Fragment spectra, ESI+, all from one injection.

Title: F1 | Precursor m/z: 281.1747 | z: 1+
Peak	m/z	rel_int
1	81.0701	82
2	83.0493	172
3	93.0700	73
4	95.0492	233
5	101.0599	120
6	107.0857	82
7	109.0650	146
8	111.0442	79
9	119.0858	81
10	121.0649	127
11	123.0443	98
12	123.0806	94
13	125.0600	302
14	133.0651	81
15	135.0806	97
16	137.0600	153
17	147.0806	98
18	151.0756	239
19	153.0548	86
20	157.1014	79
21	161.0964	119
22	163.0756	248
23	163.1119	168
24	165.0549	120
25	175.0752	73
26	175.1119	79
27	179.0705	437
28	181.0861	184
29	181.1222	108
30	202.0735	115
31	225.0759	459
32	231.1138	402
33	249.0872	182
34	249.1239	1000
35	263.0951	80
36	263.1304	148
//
C16H25O4+; most likely C16H24O4 as [M+H]+. No structure assigned. (p = 0.86). RT 225 s.
Peaks:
m/z 81.0701 C6H9+
m/z 83.0493 C5H7O+
m/z 93.0700 C7H9+
m/z 95.0492 C6H7O+
m/z 101.0599 C5H9O2+
m/z 107.0857 C8H11+
m/z 109.0650 C7H9O+
m/z 111.0442 C6H7O2+
m/z 119.0858 C9H11+
m/z 121.0649 C8H9O+
m/z 123.0443 C7H7O2+
m/z 123.0806 C8H11O+
m/z 125.0600 C7H9O2+
m/z 133.0651 C9H9O+
m/z 135.0806 C9H11O+
m/z 137.0600 C8H9O2+
m/z 147.0806 C10H11O+
m/z 151.0756 C9H11O2+
m/z 153.0548 C8H9O3+
m/z 161.0964 C11H13O+
m/z 163.0756 C10H11O2+
m/z 163.1119 C11H15O+
m/z 165.0549 C9H9O3+
m/z 175.1119 C12H15O+
m/z 179.0705 C10H11O3+
m/z 181.0861 C10H13O3+
m/z 181.1222 C11H17O2+

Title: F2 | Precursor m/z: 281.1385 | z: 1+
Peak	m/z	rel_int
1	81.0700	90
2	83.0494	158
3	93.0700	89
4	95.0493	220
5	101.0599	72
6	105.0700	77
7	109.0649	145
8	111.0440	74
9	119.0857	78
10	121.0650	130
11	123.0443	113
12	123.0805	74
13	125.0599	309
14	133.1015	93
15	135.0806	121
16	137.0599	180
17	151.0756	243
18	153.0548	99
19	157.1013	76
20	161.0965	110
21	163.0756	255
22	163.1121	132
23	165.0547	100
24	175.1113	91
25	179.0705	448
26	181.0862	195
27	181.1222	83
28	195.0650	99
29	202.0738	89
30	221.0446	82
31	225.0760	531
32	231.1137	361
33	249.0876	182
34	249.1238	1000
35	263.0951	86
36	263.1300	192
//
Mass differences fit C4H8 to 225.0760, C6H10O4 to 135.0806. By mass alone: 163.1121 C11H15O+, 157.1013 C12H13+, 153.0548 C8H9O3+, 135.0806 C9H11O+, 133.1015 C10H13+, 125.0599 C7H9O2+, 123.0805 C8H11O+, 123.0443 C7H7O2+, 121.0650 C8H9O+, 119.0857 C9H11+, 111.0440 C6H7O2+, 109.0649 C7H9O+, 105.0700 C8H9+, 101.0599 C5H9O2+, 95.0493 C6H7O+, 93.0700 C7H9+, 83.0494 C5H7O+, 81.0700 C6H9+. RT 225 s.

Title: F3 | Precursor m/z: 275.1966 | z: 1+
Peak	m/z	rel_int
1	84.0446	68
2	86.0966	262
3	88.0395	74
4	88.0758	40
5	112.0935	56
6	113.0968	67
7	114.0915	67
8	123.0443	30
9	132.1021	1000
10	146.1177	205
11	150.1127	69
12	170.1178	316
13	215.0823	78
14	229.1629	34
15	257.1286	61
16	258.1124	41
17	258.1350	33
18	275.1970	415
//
Tentatively 2-[bis(2-hydroxyethyl)amino]ethyl N-cyclohexylcarbamate, O=C(NC1CCCCC1)OCCN(CCO)CCO (C13H26N2O4, [M+H]+). (p = 0.62). RT 227 s.
Ranked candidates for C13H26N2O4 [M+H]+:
2-[bis(2-hydroxyethyl)amino]ethyl N-cyclohexylcarbamate, O=C(NC1CCCCC1)OCCN(CCO)CCO 0.62
other 0.38
Peaks:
m/z 84.0446 C4H6NO+
m/z 86.0966 C5H12N+
m/z 88.0395 C3H6NO2+
m/z 113.0968 C7H13O+
m/z 114.0915 C6H12NO+
m/z 132.1021 C6H14NO2+
m/z 146.1177 C7H16NO2+
m/z 150.1127 C6H16NO3+
m/z 170.1178 C9H16NO2+
m/z 275.1970 C13H27N2O4+ (precursor)

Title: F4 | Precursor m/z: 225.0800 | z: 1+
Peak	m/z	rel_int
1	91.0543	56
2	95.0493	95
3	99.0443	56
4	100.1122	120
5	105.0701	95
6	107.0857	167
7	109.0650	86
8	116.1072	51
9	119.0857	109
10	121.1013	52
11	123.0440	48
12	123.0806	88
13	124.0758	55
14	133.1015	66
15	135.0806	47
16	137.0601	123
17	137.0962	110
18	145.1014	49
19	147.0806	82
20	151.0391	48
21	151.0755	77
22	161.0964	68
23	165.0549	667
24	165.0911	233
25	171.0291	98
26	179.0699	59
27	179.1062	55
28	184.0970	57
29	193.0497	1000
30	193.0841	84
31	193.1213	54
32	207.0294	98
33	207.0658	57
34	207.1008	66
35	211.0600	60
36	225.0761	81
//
By mass alone: 137.0962 C9H13O+, 133.1015 C10H13+, 124.0758 C7H10NO+, 123.0806 C8H11O+, 121.1013 C9H13+, 119.0857 C9H11+, 109.0650 C7H9O+, 107.0857 C8H11+, 105.0701 C8H9+, 95.0493 C6H7O+, 91.0543 C7H7+. RT 235 s.

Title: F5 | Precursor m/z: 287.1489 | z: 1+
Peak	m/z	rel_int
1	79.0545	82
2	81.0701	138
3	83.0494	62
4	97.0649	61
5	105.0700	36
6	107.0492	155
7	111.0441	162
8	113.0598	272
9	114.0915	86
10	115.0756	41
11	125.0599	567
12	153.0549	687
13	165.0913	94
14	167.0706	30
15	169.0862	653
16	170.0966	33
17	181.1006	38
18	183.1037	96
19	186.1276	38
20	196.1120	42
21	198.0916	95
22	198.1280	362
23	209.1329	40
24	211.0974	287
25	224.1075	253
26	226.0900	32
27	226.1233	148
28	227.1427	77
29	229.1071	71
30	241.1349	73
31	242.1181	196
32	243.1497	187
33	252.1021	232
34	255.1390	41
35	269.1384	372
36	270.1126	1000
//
Mass differences fit H2O to 269.1384. By mass alone: 153.0549 C8H9O3+, 125.0599 C7H9O2+, 114.0915 C6H12NO+, 113.0598 C6H9O2+, 111.0441 C6H7O2+, 107.0492 C7H7O+, 97.0649 C6H9O+, 83.0494 C5H7O+, 81.0701 C6H9+, 79.0545 C6H7+. RT 252 s.

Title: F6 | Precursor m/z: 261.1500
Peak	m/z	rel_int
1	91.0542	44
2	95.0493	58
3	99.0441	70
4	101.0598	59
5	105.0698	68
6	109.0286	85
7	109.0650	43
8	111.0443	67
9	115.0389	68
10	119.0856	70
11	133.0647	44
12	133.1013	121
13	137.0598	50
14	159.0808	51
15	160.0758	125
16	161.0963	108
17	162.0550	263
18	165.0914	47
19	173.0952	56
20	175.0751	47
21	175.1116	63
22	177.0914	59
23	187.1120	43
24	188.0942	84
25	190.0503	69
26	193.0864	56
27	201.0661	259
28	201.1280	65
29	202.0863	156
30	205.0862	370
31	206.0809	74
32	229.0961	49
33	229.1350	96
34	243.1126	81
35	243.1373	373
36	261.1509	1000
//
Mass differences fit C2H4O2 to 201.1280, C5H8 to 193.0864. By mass alone: 133.1013 C10H13+, 119.0856 C9H11+, 115.0389 C5H7O3+, 111.0443 C6H7O2+, 109.0650 C7H9O+, 109.0286 C6H5O2+, 105.0698 C8H9+, 101.0598 C5H9O2+, 99.0441 C5H7O2+, 95.0493 C6H7O+, 91.0542 C7H7+. RT 258 s.

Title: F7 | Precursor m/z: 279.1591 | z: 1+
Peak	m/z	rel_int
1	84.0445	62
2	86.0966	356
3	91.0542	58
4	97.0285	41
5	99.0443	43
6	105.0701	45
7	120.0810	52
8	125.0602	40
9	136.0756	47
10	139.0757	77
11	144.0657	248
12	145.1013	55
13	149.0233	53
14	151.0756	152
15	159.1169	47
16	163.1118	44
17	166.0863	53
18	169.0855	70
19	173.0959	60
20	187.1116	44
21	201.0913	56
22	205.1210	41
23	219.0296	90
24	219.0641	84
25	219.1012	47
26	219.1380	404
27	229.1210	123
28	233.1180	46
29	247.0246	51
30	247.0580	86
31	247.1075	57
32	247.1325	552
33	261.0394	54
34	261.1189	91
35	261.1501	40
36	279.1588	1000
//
Mass differences fit CH4O to 247.1325, C2H4O2 to 219.1380. By mass alone: 163.1118 C11H15O+, 159.1169 C12H15+, 145.1013 C11H13+, 139.0757 C8H11O2+, 125.0602 C7H9O2+, 120.0810 C8H10N+, 105.0701 C8H9+, 99.0443 C5H7O2+, 97.0285 C5H5O2+, 91.0542 C7H7+, 86.0966 C5H12N+, 84.0445 C4H6NO+. Commonly read as 86.0966 (leucine or isoleucine immonium), though other structures fit. Ranked ion formulas (unconfirmed): C10H24N4O3P+ (79% of fragment height). RT 261 s.

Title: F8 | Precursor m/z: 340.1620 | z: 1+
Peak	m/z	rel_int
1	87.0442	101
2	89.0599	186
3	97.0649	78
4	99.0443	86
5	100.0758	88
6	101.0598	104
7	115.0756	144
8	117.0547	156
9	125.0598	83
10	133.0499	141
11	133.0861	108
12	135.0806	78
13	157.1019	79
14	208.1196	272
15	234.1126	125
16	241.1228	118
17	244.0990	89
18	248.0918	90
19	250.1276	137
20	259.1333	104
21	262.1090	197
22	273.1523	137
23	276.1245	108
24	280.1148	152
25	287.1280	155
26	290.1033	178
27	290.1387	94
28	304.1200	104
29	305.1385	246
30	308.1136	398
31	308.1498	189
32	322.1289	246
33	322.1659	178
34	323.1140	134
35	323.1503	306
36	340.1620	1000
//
Mass differences fit C5H8O4 to 208.1196. By mass alone: 157.1019 C12H13+, 135.0806 C9H11O+, 133.0861 C6H13O3+, 133.0499 C5H9O4+, 125.0598 C7H9O2+, 117.0547 C5H9O3+, 115.0756 C6H11O2+, 101.0598 C5H9O2+, 100.0758 C5H10NO+, 99.0443 C5H7O2+, 97.0649 C6H9O+, 89.0599 C4H9O2+, 87.0442 C4H7O2+. Commonly read as 133.0861 (polyethylene glycol unit), 89.0599 (polyethylene glycol unit), though other structures fit. RT 271 s.

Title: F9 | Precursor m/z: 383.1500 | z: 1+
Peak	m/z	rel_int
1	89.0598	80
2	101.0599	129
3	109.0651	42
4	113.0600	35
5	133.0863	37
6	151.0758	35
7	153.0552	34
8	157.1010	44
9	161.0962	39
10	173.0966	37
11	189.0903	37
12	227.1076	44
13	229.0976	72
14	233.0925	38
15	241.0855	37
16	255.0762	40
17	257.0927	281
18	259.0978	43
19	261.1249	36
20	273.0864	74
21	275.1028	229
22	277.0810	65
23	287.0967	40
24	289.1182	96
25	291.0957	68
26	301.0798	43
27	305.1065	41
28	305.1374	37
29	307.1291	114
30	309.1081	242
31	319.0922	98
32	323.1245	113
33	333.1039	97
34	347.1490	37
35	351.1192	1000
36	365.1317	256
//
By mass alone: 101.0599 C5H9O2+, 89.0598 C4H9O2+. RT 296 s.

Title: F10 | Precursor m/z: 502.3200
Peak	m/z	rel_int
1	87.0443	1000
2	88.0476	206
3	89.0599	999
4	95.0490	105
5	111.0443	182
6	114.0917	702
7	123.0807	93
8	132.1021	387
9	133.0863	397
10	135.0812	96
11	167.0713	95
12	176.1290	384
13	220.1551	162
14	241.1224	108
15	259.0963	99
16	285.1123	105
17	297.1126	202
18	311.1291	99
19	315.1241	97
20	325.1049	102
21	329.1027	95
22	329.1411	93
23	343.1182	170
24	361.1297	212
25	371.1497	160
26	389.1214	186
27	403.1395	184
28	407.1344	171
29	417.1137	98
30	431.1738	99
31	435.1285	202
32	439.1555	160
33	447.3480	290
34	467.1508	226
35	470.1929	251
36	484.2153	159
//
Tentative composition C26H48NO6S+. (p = 0.57). RT 297 s.
Peaks:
m/z 87.0443 C4H7O2+
m/z 95.0490 C6H7O+
m/z 111.0443 C6H7O2+
m/z 114.0917 C6H12NO+
m/z 123.0807 C8H11O+
m/z 132.1021 C6H14NO2+
m/z 135.0812 C9H11O+
m/z 167.0713 C9H11O3+
m/z 176.1290 C8H18NO3+
m/z 220.1551 C10H22NO4+
m/z 241.1224 C16H17O2+
m/z 259.0963 C15H15O4+
m/z 329.1411 C16H25O5S+

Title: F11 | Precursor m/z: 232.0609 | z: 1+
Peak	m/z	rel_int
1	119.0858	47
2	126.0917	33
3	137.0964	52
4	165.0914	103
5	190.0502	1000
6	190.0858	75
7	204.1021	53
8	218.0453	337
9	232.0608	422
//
Tentative composition C12H10NO4+. This spectrum alone may not be enough to confirm it. (p = 0.78). RT 298 s.
Ranked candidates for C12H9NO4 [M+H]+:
2-methoxycarbonylquinoline-4-carboxylic acid, COC(=O)c1cc(C(=O)O)c2ccccc2n1 0.27
8-methoxycarbonylquinoline-4-carboxylic acid, COC(=O)c1cccc2c(C(=O)O)ccnc12 0.05
other 0.68
Peaks:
m/z 190.0502 C10H8NO3+
m/z 218.0453 C11H8NO4+
m/z 232.0608 C12H10NO4+ (precursor)

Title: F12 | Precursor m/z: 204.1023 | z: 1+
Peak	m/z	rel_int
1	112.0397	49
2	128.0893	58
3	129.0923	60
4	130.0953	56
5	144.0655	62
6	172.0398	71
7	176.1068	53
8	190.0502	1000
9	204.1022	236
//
Composition C12H14NO2+; not identified further. This scan alone may not settle the call. Much of the strong signal is not assigned to this ion. RT 299 s.

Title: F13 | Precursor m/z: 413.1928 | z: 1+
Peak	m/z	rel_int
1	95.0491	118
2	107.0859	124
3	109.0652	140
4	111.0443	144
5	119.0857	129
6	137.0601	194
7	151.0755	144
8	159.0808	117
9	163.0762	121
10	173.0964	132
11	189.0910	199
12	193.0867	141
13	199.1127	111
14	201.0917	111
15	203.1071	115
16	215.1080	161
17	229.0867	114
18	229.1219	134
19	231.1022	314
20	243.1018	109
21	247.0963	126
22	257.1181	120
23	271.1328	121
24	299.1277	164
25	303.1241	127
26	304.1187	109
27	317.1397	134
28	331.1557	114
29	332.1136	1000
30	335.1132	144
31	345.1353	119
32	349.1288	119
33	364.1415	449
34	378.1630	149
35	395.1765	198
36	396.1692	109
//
Tentative composition C19H29N2O8+. Another ion of the same compound would help confirm this. (p = 0.89). RT 301 s.
Peaks:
m/z 95.0491 C6H7O+
m/z 107.0859 C8H11+
m/z 109.0652 C7H9O+
m/z 111.0443 C6H7O2+
m/z 119.0857 C9H11+
m/z 137.0601 C8H9O2+
m/z 151.0755 C9H11O2+
m/z 159.0808 C11H11O+
m/z 163.0762 C10H11O2+
m/z 173.0964 C12H13O+
m/z 189.0910 C12H13O2+
m/z 193.0867 C11H13O3+
m/z 199.1127 C14H15O+
m/z 201.0917 C13H13O2+
m/z 203.1071 C13H15O2+
m/z 229.1219 C15H17O2+
m/z 231.1022 C14H15O3+
m/z 247.0963 C14H15O4+
m/z 257.1181 C16H17O3+
m/z 271.1328 C17H19O3+
m/z 299.1277 C18H19O4+
m/z 303.1241 C17H19O5+
m/z 304.1187 C16H18NO5+
m/z 317.1397 C18H21O5+
m/z 332.1136 C17H18NO6+
m/z 335.1132 C17H19O7+
m/z 349.1288 C18H21O7+

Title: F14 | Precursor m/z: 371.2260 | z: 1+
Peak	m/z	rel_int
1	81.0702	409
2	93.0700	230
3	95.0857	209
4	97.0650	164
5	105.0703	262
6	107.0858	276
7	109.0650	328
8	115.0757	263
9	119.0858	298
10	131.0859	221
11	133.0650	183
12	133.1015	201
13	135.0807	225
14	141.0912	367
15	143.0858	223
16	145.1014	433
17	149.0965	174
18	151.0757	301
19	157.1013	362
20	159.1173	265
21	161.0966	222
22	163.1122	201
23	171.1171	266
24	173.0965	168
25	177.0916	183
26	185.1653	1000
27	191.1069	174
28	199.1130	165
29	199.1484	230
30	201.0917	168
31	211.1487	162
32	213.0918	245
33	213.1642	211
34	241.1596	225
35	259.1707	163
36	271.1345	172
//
By mass alone: 171.1171 C13H15+, 163.1122 C11H15O+, 159.1173 C12H15+, 157.1013 C12H13+, 151.0757 C9H11O2+, 149.0965 C10H13O+, 145.1014 C11H13+, 143.0858 C11H11+, 141.0912 C8H13O2+, 135.0807 C9H11O+, 133.1015 C10H13+, 131.0859 C10H11+, 119.0858 C9H11+, 115.0757 C6H11O2+, 109.0650 C7H9O+, 107.0858 C8H11+, 105.0703 C8H9+, 97.0650 C6H9O+, 95.0857 C7H11+, 93.0700 C7H9+, 81.0702 C6H9+. RT 314 s.

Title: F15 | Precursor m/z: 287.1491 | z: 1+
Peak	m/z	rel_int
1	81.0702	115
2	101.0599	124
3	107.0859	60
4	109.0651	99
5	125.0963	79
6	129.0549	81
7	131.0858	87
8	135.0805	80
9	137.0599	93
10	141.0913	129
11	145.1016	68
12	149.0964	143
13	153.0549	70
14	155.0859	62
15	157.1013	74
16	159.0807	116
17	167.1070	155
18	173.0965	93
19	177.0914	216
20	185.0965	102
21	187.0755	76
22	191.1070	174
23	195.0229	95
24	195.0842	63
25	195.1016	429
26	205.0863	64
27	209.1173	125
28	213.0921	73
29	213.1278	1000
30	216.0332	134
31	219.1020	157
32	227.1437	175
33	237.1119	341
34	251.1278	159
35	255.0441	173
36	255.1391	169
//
Tentative composition C14H23O6+. Another ion of the same compound would help confirm this. (p = 0.88). RT 315 s.
Peaks:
m/z 81.0702 C6H9+
m/z 101.0599 C5H9O2+
m/z 107.0859 C8H11+
m/z 109.0651 C7H9O+
m/z 125.0963 C8H13O+
m/z 129.0549 C6H9O3+
m/z 131.0858 C10H11+
m/z 135.0805 C9H11O+
m/z 137.0599 C8H9O2+
m/z 141.0913 C8H13O2+
m/z 145.1016 C11H13+
m/z 149.0964 C10H13O+
m/z 153.0549 C8H9O3+
m/z 155.0859 C12H11+
m/z 157.1013 C12H13+
m/z 159.0807 C11H11O+
m/z 167.1070 C10H15O2+
m/z 173.0965 C12H13O+
m/z 177.0914 C11H13O2+
m/z 185.0965 C13H13O+
m/z 187.0755 C12H11O2+
m/z 191.1070 C12H15O2+
m/z 195.1016 C11H15O3+
m/z 205.0863 C12H13O3+
m/z 209.1173 C12H17O3+
m/z 219.1020 C13H15O3+
m/z 237.1119 C13H17O4+
m/z 251.1278 C14H19O4+

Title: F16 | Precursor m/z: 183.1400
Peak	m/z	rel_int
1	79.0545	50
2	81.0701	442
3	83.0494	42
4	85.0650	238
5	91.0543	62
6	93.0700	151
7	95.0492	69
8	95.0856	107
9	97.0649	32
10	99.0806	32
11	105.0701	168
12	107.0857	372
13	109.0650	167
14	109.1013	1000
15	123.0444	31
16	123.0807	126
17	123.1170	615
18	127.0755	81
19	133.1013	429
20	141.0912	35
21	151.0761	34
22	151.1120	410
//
By mass alone: 151.1120 C10H15O+, 127.0755 C7H11O2+, 123.1170 C9H15+, 123.0807 C8H11O+, 109.1013 C8H13+, 109.0650 C7H9O+, 107.0857 C8H11+, 95.0856 C7H11+, 95.0492 C6H7O+, 93.0700 C7H9+, 85.0650 C5H9O+, 81.0701 C6H9+. RT 315 s.

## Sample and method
Source given for the study: environmental samples
MS platform: Q Exactive
Study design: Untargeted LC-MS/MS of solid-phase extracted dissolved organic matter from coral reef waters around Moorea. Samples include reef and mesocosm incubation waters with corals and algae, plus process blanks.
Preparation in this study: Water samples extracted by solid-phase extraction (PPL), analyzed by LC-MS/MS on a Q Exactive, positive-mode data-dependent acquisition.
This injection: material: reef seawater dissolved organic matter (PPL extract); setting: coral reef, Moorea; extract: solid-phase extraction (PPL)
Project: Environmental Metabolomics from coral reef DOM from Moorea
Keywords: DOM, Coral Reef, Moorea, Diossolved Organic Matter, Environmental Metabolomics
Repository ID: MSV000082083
